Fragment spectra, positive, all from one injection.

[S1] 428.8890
strong (>30%): 208.9524 [C3H8Cl2O4P+] 98.9840
medium (5-30%): 359.0275 341.0168 318.9214
weak (<5%): 149.0446
Annotation: [M+H]+ of C9H15Cl6O4P; probably Tris(1,3-dichloro-2-propyl) phosphate, O=P(OC(CCl)CCl)(OC(CCl)CCl)OC(CCl)CCl or a near isomer. Confidence 0.77. Elutes at 73.6 min.
Ranked candidates for C9H15Cl6O4P [M+H]+: Tris(1,3-dichloro-2-propyl) phosphate, O=P(OC(CCl)CCl)(OC(CCl)CCl)OC(CCl)CCl (0.40) | not listed (0.60)

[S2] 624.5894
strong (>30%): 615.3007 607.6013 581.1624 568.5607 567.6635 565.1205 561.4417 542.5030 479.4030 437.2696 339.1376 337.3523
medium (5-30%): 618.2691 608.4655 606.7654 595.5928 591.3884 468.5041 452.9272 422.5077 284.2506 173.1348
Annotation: Tentative composition C39H78NO4+. Elutes at 68.4 min.

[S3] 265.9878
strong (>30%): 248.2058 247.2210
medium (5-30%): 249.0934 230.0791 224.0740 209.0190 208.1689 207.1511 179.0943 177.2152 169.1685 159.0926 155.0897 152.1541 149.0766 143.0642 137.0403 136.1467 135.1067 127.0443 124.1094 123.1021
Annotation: Reads as inorganic or metal-containing ion. A better scan would help confirm this. Confidence 0.78. Elutes at 86.1 min.

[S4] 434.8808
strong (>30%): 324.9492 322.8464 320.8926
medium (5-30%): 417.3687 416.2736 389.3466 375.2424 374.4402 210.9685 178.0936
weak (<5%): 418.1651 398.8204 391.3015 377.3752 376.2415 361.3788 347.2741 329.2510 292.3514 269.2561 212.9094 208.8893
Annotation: Reads as inorganic or metal-containing ion. A better scan would help confirm this. Confidence 0.78. Elutes at 90.0 min.

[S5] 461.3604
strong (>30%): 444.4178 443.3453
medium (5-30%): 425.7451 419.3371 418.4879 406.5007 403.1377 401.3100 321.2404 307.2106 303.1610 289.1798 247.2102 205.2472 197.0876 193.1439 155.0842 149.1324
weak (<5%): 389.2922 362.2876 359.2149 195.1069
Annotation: Tentative composition C29H49O4+. Elutes at 72.7 min.

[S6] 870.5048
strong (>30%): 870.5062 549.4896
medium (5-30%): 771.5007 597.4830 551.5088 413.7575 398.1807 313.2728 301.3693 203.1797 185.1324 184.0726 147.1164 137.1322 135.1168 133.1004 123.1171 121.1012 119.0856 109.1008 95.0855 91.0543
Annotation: Low-mass fragments fit 147.1164 C11H15+, 137.1322 C10H17+, 135.1168 C10H15+, 133.1004 C10H13+, 123.1171 C9H15+, 121.1012 C9H13+, 119.0856 C9H11+, 109.1008 C8H13+, 95.0855 C7H11+, 91.0543 C7H7+. Possible markers: 91.0543 (benzyl or tropylium). No formula scored well. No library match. Elutes at 69.9 min.

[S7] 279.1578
strong (>30%): 219.0564 201.0458 149.0230 [C8H5O3+] 109.1008 [C8H13+] 95.0853 [C7H11+]
medium (5-30%): 261.2203 261.1666 233.1502 177.1266 [C12H17O+] 163.1112 [C11H15O+] 149.1313 [C11H17+] 137.0959 [C9H13O+] 135.1162 [C10H15+] 123.1168 [C9H15+] 123.0804 [C8H11O+] 121.1009 [C9H13+] 119.0854 [C9H11+] 107.0852 [C8H11+] 97.1011 [C7H13+] 97.0641 [C6H9O+] 94.0675 93.0696 [C7H9+]
Annotation: Likely formula C16H22O4 ([M+H]+, ion C16H23O4+). Confidence 0.97. Elutes at 73.1 min.
Ranked candidates for C16H22O4 [M+H]+: Dibutyl phthalate, CCCCOC(=O)c1ccccc1C(=O)OCCCC (0.30) | Diisobutyl phthalate, CC(C)COC(=O)c1ccccc1C(=O)OCC(C)C (0.07) | not listed (0.63)

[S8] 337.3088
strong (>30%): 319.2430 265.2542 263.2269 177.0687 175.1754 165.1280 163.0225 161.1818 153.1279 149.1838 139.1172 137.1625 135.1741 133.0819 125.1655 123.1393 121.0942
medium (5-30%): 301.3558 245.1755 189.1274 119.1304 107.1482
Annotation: The ion is C22H41O2+. A better scan would help confirm this. Much of the strong signal is not assigned to this ion. Elutes at 69.1 min.

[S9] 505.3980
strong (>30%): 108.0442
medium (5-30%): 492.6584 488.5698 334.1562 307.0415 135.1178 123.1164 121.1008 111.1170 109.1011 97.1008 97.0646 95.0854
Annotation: Formula candidates: C30H53N2O4+ 0.85. Top candidate: [M+H]+ of C30H52N2O4. Assuming C30H53N2O4+: fragments: 123.1164 C9H15+, 121.1008 C9H13+, 111.1170 C8H15+, 109.1011 C8H13+, 108.0442 C6H6NO+, 97.1008 C7H13+, 97.0646 C6H9O+, 95.0854 C7H11+. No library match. Elutes at 68.7 min.

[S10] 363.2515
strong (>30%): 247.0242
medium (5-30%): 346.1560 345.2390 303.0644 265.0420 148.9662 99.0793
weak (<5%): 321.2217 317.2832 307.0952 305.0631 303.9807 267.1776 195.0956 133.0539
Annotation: Tentative composition C22H35O4+. Much of the strong signal is not assigned to this ion. Elutes at 74.8 min.

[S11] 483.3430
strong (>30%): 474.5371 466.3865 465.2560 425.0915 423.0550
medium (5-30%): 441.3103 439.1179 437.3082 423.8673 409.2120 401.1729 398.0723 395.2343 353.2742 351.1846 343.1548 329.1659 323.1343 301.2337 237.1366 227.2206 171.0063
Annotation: Tentative composition C29H48NaO4+. This ion alone may not settle the call. Elutes at 80.0 min.

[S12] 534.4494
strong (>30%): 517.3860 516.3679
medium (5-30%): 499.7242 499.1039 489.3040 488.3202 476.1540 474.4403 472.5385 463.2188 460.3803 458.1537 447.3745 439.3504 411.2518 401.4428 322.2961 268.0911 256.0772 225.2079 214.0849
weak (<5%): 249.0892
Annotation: Tentative composition C33H60NO4+. Much of the strong signal is not assigned to this ion. Elutes at 73.1 min.

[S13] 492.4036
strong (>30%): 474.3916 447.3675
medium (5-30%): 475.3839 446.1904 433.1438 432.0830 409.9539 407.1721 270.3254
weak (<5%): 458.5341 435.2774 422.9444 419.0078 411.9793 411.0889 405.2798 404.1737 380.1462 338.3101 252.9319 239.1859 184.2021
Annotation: Tentative composition C30H54NO4+. Elutes at 86.9 min.

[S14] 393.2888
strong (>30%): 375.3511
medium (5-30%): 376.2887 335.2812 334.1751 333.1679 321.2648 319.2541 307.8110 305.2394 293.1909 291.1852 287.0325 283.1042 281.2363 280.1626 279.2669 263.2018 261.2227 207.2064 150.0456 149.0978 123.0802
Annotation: Low-mass fragments fit 123.0802 C8H11O+. No formula scored well. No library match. Elutes at 80.0 min.

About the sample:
Sample origin: Mus musculus
Acquired on: LTQ Orbitrap Velos
Sample metadata: material: brain cortex; time: 4 days; strain: C57BL/6J; extract: MPLEx chloroform/methanol, lipid phase; method: LC-MS/MS lipidomics, positive mode, C18 150 mm; treatment: wild-type West Nile virus
Data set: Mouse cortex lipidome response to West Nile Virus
Tags: omics, lipidomics, WNV
